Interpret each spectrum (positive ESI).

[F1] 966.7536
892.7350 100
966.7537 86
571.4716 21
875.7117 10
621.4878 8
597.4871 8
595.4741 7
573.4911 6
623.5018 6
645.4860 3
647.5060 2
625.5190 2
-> Best ion formula, uncertain: C63H100NO6+. Elutes at 588 s.

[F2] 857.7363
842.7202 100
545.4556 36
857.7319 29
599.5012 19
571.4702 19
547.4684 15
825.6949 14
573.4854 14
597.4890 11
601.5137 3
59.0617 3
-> The ion is C53H97N2O6+. This ion alone may not settle the call. Elutes at 587 s.

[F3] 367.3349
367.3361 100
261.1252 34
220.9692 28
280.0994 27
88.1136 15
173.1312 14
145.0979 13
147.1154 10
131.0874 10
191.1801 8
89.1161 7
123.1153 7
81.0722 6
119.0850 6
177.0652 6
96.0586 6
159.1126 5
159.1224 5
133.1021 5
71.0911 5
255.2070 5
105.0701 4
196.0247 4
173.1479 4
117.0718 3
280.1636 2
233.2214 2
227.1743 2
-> Best ion formula, uncertain: C27H43+. This scan alone may not settle the call. Elutes at 588 s.

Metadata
Organism: Mus musculus
Time: 10 months
Treatment: maternal Mediterranean diet plus BPA
Material: plasma
Title: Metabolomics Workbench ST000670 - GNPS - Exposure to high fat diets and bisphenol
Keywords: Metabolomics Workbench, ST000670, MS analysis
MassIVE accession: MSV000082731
